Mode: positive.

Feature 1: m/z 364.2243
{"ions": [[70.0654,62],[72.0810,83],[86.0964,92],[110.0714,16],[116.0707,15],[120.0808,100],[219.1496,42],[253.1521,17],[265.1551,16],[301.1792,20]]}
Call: [M+H]+ of C19H29N3O4; a weak lead is Val-Phe-Val, CC(C)C(N)C(=O)NC(Cc1ccccc1)C(=O)NC(C(=O)O)C(C)C or something close to it. Estimated probability 0.51. Retention time: 141 s.
Peak formulas, by exact mass: 265.1551 C14H21N2O3+ (C5H9NO lost) | 219.1496 C13H19N2O+ | 120.0808 C8H10N+ | 116.0707 C5H10NO2+ | 110.0714 C5H8N3+ | 86.0964 C5H12N+ | 72.0810 C4H10N+ | 70.0654 C4H8N+
Candidates for C19H29N3O4 [M+H]+, with the chance of each: Phe-Val-Val, CC(C)C(NC(=O)C(NC(=O)C(N)Cc1ccccc1)C(C)C)C(=O)O 6% | Val-Phe-Val, CC(C)C(N)C(=O)NC(Cc1ccccc1)C(=O)NC(C(=O)O)C(C)C 4% | not listed 90%

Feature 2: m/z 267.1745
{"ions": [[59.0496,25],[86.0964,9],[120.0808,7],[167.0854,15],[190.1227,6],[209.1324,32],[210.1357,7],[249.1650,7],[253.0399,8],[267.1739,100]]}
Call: Neutral losses: H2O to 249.1650. Fragments with one fitting formula: 86.0964 C5H12N+, 59.0496 C3H7O+. Retention time: 150 s.

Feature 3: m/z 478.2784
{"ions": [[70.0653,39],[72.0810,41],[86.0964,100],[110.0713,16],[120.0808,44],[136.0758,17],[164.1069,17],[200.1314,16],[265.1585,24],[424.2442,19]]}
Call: Ion formula probably C21H40N3O9+. A better scan would help confirm this. Estimated probability 0.72. Retention time: 143 s.
Peak formulas, by exact mass: 424.2442 C21H34N3O6+ (3 H2O lost) | 200.1314 C13H16N2+• | 164.1069 C10H14NO+ | 136.0758 C8H10NO+ | 120.0808 C8H10N+ | 110.0713 C5H8N3+ | 86.0964 C5H12N+ | 72.0810 C4H10N+ | 70.0653 C4H8N+

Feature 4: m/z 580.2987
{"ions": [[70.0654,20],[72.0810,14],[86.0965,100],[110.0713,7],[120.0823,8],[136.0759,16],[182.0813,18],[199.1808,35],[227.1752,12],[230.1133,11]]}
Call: Fragments with one fitting formula: 86.0965 C5H12N+, 72.0810 C4H10N+, 70.0654 C4H8N+. Retention time: 136 s.

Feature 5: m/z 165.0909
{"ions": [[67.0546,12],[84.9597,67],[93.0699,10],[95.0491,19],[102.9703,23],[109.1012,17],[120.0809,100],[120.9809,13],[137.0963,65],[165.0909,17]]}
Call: Neutral losses: CO to 137.0963. Fragments with one fitting formula: 120.0809 C8H10N+, 109.1012 C8H13+, 93.0699 C7H9+, 67.0546 C5H7+. Retention time: 135 s.

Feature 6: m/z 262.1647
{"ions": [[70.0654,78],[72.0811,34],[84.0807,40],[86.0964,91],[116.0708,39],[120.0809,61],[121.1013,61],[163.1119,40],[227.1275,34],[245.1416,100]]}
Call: Ion formula probably C12H24NO5+. Estimated probability 0.53. Retention time: 148 s.
Peak formulas, by exact mass: 227.1275 C12H19O4+ (H2O + NH3 lost) | 163.1119 C11H15O+ (CH9NO4 lost) | 121.1013 C9H13+ | 120.0809 C8H10N+ | 116.0708 C5H10NO2+ | 86.0964 C5H12N+ | 84.0807 C5H10N+ | 72.0811 C4H10N+ | 70.0654 C4H8N+

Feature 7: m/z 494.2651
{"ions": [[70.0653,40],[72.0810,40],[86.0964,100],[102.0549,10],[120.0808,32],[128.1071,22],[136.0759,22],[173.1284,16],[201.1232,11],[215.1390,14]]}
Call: Fragments with one fitting formula: 120.0808 C8H10N+, 102.0549 C4H8NO2+, 86.0964 C5H12N+, 72.0810 C4H10N+, 70.0653 C4H8N+. Retention time: 144 s.

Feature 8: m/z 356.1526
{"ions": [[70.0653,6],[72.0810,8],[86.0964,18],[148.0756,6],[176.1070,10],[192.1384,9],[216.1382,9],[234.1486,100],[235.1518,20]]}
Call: Candidate ion formulas, none certain: C17H26NO5S+ 0.41. Fragments with one fitting formula: 86.0964 C5H12N+, 72.0810 C4H10N+, 70.0653 C4H8N+. Retention time: 146 s.

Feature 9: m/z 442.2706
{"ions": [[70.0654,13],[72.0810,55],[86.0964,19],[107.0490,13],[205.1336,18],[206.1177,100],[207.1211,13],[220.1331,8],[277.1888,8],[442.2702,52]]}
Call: Likely formula C25H35N3O4 ([M+H]+, ion C25H36N3O4+). Estimated probability 0.85. Retention time: 144 s.
Peak formulas, by exact mass: 442.2702 precursor | 220.1331 C13H18NO2+ | 206.1177 C12H16NO2+ | 205.1336 C12H17N2O+ | 107.0490 C7H7O+ | 86.0964 C5H12N+ | 72.0810 C4H10N+ | 70.0654 C4H8N+
Candidates for C25H35N3O4 [M+H]+, with the chance of each: NCCCCN(CCCNC(=O)CCc1ccc(O)cc1)C(=O)CCc1ccc(O)cc1 (in silico) 9% | O=C(CCc1ccc(O)cc1)NCCCCNCCCNC(=O)CCc1ccc(O)cc1 (in silico) 5% | not listed 86%

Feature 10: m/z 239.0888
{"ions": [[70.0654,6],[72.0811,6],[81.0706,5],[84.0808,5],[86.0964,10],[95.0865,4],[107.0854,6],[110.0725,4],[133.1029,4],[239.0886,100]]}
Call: Fragments with one fitting formula: 107.0854 C8H11+, 95.0865 C7H11+, 86.0964 C5H12N+, 84.0808 C5H10N+, 81.0706 C6H9+, 72.0811 C4H10N+, 70.0654 C4H8N+. Retention time: 145 s.

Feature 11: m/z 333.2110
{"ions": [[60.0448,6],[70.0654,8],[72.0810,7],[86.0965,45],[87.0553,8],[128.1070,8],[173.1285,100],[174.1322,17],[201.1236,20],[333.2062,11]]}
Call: Fragments with one fitting formula: 87.0553 C3H7N2O+, 86.0965 C5H12N+, 72.0810 C4H10N+, 70.0654 C4H8N+, 60.0448 C2H6NO+. Retention time: 136 s.

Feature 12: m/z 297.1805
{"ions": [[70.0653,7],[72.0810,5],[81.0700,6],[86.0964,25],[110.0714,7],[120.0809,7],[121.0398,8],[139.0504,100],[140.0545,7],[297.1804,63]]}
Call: Ion formula probably C15H25N2O4+. This ion alone may not settle the call. Estimated probability 0.81. Retention time: 146 s.
Peak formulas, by exact mass: 297.1804 precursor | 139.0504 C6H7N2O2+ | 121.0398 C6H5N2O+ | 120.0809 C8H10N+ | 86.0964 C5H12N+ | 81.0700 C6H9+ | 72.0810 C4H10N+ | 70.0653 C4H8N+

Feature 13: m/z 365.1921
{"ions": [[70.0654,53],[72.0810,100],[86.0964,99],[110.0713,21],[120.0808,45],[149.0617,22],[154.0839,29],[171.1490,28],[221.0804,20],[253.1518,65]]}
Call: Fragments with one fitting formula: 120.0808 C8H10N+, 86.0964 C5H12N+, 72.0810 C4H10N+, 70.0654 C4H8N+. Retention time: 142 s.

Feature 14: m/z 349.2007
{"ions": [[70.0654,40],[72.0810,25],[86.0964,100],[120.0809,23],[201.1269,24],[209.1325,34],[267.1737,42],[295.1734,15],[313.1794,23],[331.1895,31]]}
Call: Neutral losses: H2O to 331.1895, 2 H2O to 313.1794. Fragments with one fitting formula: 120.0809 C8H10N+, 86.0964 C5H12N+, 72.0810 C4H10N+, 70.0654 C4H8N+. Retention time: 147 s.

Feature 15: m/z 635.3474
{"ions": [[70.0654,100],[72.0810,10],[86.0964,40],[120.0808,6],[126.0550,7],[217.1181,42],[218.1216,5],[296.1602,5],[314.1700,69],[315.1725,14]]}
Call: Fragments with one fitting formula: 120.0808 C8H10N+, 86.0964 C5H12N+, 72.0810 C4H10N+, 70.0654 C4H8N+. Retention time: 143 s.

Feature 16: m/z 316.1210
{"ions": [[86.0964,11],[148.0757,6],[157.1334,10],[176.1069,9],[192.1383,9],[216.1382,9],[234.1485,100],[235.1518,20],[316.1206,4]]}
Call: Ion formula probably C14H22NO5S+. Estimated probability 0.58. Retention time: 133 s.
Peak formulas, by exact mass: 316.1206 precursor | 234.1485 C14H20NO2+ (H2O3S lost) | 216.1382 C14H18NO+ (H4O4S lost) | 192.1383 C12H18NO+ | 176.1069 C11H14NO+ | 148.0757 C9H10NO+ | 86.0964 C5H12N+

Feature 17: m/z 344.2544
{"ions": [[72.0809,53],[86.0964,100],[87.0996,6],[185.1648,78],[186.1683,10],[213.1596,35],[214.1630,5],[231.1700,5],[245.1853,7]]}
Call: [M+H]+ of C17H33N3O4; a weak lead is Val-Leu-Ile, CCC(C)C(NC(=O)C(CC(C)C)NC(=O)C(N)C(C)C)C(=O)O or something close to it. Class: Polypeptides. Estimated probability 0.52. Retention time: 149 s.
Peak formulas, by exact mass: 245.1853 C12H25N2O3+ (C5H9NO lost) | 231.1700 C11H23N2O3+ | 213.1596 C11H21N2O2+ | 185.1648 C10H21N2O+ | 86.0964 C5H12N+ | 72.0809 C4H10N+
Candidates for C17H33N3O4 [M+H]+, with the chance of each: Val-Ile-Ile, CCC(C)C(NC(=O)C(NC(=O)C(N)C(C)C)C(C)CC)C(=O)O 6% | Val-Ile-Leu, CCC(C)C(NC(=O)C(N)C(C)C)C(=O)NC(CC(C)C)C(=O)O 4% | Val-Leu-Ile, CCC(C)C(NC(=O)C(CC(C)C)NC(=O)C(N)C(C)C)C(=O)O 3% | not listed 87%

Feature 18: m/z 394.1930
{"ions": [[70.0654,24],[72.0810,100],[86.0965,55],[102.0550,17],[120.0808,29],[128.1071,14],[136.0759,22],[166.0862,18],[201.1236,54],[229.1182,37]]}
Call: Fragments with one fitting formula: 120.0808 C8H10N+, 102.0550 C4H8NO2+, 86.0965 C5H12N+, 72.0810 C4H10N+, 70.0654 C4H8N+. Retention time: 134 s.

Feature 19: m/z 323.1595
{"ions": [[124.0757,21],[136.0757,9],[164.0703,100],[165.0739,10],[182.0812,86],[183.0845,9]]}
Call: Ion formula probably C16H23N2O5+. Estimated probability 0.51. Retention time: 147 s.
Peak formulas, by exact mass: 182.0812 C9H12NO3+ | 164.0703 C9H10NO2+ | 136.0757 C8H10NO+ | 124.0757 C7H10NO+

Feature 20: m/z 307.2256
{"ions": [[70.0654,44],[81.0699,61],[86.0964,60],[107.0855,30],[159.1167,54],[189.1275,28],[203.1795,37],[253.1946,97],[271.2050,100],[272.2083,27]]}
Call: Neutral losses: 2 H2O to 271.2050, 3 H2O to 253.1946. Fragments with one fitting formula: 159.1167 C12H15+, 107.0855 C8H11+, 86.0964 C5H12N+, 81.0699 C6H9+, 70.0654 C4H8N+. Retention time: 150 s.

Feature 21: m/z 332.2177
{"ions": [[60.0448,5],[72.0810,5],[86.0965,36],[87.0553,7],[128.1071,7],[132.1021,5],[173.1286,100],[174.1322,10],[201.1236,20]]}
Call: [M+H]+ of C15H29N3O5; a weak lead is Ser-Ile-Leu, CCC(C)C(NC(=O)C(N)CO)C(=O)NC(CC(C)C)C(=O)O or something close to it. Estimated probability 0.51. Retention time: 137 s.
Peak formulas, by exact mass: 201.1236 C9H17N2O3+ | 173.1286 C8H17N2O2+ | 132.1021 C6H14NO2+ | 128.1071 C7H14NO+ | 87.0553 C3H7N2O+ | 86.0965 C5H12N+ | 72.0810 C4H10N+ | 60.0448 C2H6NO+
Candidates for C15H29N3O5 [M+H]+, with the chance of each: Ser-Ile-Ile, CCC(C)C(NC(=O)C(NC(=O)C(N)CO)C(C)CC)C(=O)O 16% | Ser-Ile-Leu, CCC(C)C(NC(=O)C(N)CO)C(=O)NC(CC(C)C)C(=O)O 10% | Ser-Leu-Leu, CC(C)CC(NC(=O)C(CC(C)C)NC(=O)C(N)CO)C(=O)O 4% | Ser-Leu-Ile, CCC(C)C(NC(=O)C(CC(C)C)NC(=O)C(N)CO)C(=O)O 4% | not listed 66%

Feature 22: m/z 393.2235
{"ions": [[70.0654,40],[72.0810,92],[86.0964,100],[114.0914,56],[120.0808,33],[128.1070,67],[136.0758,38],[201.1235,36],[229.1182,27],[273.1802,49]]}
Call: Candidate ion formulas, none certain: C17H33N2O8+ 0.23. Fragments with one fitting formula: 120.0808 C8H10N+, 86.0964 C5H12N+, 72.0810 C4H10N+, 70.0654 C4H8N+. Retention time: 137 s.

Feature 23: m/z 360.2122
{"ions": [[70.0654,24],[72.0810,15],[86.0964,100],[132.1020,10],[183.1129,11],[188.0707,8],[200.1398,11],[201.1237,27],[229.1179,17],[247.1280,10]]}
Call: [M+H]+ of C16H29N3O6; a weak lead is Leu-Asp-Ile, CCC(C)C(NC(=O)C(CC(=O)O)NC(=O)C(N)CC(C)C)C(=O)O or something close to it. Estimated probability 0.51. Retention time: 141 s.
Peak formulas, by exact mass: 247.1280 C10H19N2O5+ | 229.1179 C10H17N2O4+ | 201.1237 C9H17N2O3+ | 200.1398 C9H18N3O2+ | 188.0707 C11H10NO2+ | 183.1129 C9H15N2O2+ | 132.1020 C6H14NO2+ | 86.0964 C5H12N+ | 72.0810 C4H10N+ | 70.0654 C4H8N+
Candidates for C16H29N3O6 [M+H]+, with the chance of each: Ile-Asp-Ile, CCC(C)C(N)C(=O)NC(CC(=O)O)C(=O)NC(C(=O)O)C(C)CC 13% | Leu-Asp-Ile, CCC(C)C(NC(=O)C(CC(=O)O)NC(=O)C(N)CC(C)C)C(=O)O 8% | Ile-Asp-Leu, CCC(C)C(N)C(=O)NC(CC(=O)O)C(=O)NC(CC(C)C)C(=O)O 6% | Leu-Asp-Leu, CC(C)CC(N)C(=O)NC(CC(=O)O)C(=O)NC(CC(C)C)C(=O)O 6% | not listed 67%

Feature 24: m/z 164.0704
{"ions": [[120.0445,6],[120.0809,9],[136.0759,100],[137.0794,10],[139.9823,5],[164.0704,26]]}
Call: [M+H-H2O]+ of C9H11NO3; a weak lead is Tyrosine, NC(Cc1ccc(O)cc1)C(=O)O or something close to it. A better scan would help confirm this. Estimated probability 0.54. Retention time: 147 s.
Peak formulas, by exact mass: 164.0704 precursor | 136.0759 C8H10NO+ (CO lost) | 120.0809 C8H10N+ (CO2 lost) | 120.0445 C7H6NO+ (C2H4O lost)

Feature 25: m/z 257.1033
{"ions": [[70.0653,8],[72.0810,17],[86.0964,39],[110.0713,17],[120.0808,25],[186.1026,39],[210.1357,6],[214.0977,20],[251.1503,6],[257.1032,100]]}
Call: [M+H]+ of C13H12N4O2; best candidate, uncertain: Lumiflavin, Cc1cc2nc3c(O)nc(=O)nc-3n(C)c2cc1C. Estimated probability 0.57. Retention time: 149 s.
Peak formulas, by exact mass: 257.1032 precursor | 214.0977 C12H12N3O+ (HNCO lost) | 186.1026 C11H12N3+ (C2HNO2 lost) | 120.0808 C8H10N+ | 110.0713 C5H8N3+ | 70.0653 C4H8N+
Candidates for C13H12N4O2 [M+H]+, with the chance of each: Lumiflavin, Cc1cc2nc3c(O)nc(=O)nc-3n(C)c2cc1C 57% | 1,7,8-trimethylbenzo[g]pteridine-2,4-dione, Cc1cc2nc3c(=O)[nH]c(=O)n(C)c3nc2cc1C 3% | 8,9,10-trimethylbenzo[g]pteridine-2,4-dione, Cc1ccc2nc3c(=O)[nH]c(=O)nc-3n(C)c2c1C 3% | not listed 37%

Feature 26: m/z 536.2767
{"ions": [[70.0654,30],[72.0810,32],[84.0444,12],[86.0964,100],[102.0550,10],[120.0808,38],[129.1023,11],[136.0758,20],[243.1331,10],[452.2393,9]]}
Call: Fragments with one fitting formula: 120.0808 C8H10N+, 102.0550 C4H8NO2+, 86.0964 C5H12N+, 84.0444 C4H6NO+, 72.0810 C4H10N+, 70.0654 C4H8N+. Retention time: 144 s.

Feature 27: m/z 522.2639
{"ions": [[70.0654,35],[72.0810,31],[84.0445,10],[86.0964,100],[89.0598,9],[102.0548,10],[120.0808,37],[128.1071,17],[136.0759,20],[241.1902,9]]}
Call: Fragments with one fitting formula: 120.0808 C8H10N+, 102.0548 C4H8NO2+, 89.0598 C4H9O2+, 86.0964 C5H12N+, 84.0445 C4H6NO+, 72.0810 C4H10N+, 70.0654 C4H8N+. Retention time: 143 s.

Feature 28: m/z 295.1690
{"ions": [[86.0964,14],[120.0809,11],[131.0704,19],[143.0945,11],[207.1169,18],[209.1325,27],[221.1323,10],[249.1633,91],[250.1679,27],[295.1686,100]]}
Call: Neutral losses: CH2O2 to 249.1633. Fragments with one fitting formula: 120.0809 C8H10N+, 86.0964 C5H12N+. Retention time: 150 s.

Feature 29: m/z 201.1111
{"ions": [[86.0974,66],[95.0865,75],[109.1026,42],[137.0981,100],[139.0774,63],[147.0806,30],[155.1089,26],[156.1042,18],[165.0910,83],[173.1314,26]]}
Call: Neutral losses: 2 H2O to 165.0910, 3 H2O to 147.0806. Retention time: 138 s.

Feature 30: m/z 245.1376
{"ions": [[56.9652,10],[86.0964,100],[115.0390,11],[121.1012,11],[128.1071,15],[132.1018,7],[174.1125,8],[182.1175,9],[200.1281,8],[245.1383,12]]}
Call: Fragments with one fitting formula: 121.1012 C9H13+, 115.0390 C5H7O3+, 86.0964 C5H12N+. Retention time: 148 s.

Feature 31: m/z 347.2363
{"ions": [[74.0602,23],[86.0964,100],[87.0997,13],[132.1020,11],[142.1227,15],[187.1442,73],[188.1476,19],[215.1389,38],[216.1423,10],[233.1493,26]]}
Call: Candidate ion formulas, none certain: C17H35N2O3S+ 0.15. Fragments with one fitting formula: 86.0964 C5H12N+, 74.0602 C3H8NO+. Retention time: 142 s.

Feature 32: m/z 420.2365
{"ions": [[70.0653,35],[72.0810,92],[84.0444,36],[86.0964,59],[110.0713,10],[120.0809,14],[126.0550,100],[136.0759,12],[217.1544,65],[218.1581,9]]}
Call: Ion formula probably C18H34N3O8+. Estimated probability 0.52. Retention time: 139 s.
Peak formulas, by exact mass: 217.1544 C10H21N2O3+ | 136.0759 C8H10NO+ | 126.0550 C6H8NO2+ | 120.0809 C8H10N+ | 110.0713 C5H8N3+ | 86.0964 C5H12N+ | 84.0444 C4H6NO+ | 72.0810 C4H10N+ | 70.0653 C4H8N+

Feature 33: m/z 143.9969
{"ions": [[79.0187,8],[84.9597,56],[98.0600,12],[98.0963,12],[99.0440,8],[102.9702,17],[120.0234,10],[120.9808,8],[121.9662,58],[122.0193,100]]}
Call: Reads as inorganic or metal-containing ion. A better scan would help confirm this. Estimated probability 0.78. Retention time: 143 s.

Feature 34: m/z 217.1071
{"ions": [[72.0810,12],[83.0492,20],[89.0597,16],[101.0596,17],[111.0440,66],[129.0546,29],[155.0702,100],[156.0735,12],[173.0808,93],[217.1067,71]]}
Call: [M+H]+ of C10H16O5; best candidate, uncertain: Lactone G (AA-DEG), O=C1CCCCC(=O)OCCOCCO1. Estimated probability 0.61. Retention time: 145 s.
Peak formulas, by exact mass: 217.1067 precursor | 173.0808 C8H13O4+ (C2H4O lost) | 155.0702 C8H11O3+ (C2H6O2 lost) | 129.0546 C6H9O3+ (C4H8O2 lost) | 111.0440 C6H7O2+ | 101.0596 C5H9O2+ | 89.0597 C4H9O2+ | 83.0492 C5H7O+
Candidates for C10H16O5 [M+H]+, with the chance of each: Lactone G (AA-DEG), O=C1CCCCC(=O)OCCOCCO1 61% | not listed 39%

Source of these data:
Organism: Mus musculus
MS platform: Q-Exactive
Study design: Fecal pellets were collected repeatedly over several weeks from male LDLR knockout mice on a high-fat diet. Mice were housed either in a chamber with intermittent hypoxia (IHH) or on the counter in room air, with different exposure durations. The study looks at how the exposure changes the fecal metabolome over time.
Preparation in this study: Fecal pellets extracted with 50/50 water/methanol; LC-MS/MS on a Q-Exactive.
Sample: setting: In chamber; treatment: intermittent hypoxia (IHH); time: collection 5; medium: high-fat diet; genotype: LDLR knockout; material: feces; extract: 50/50 water/methanol; cage: 1; dose: 8 weeks; latitude and longitude as deposited: 32.84 N, 117.26 W
Title: Mouse Fecal Metabolites
Keywords: Mouse, Fecal, Feces
MassIVE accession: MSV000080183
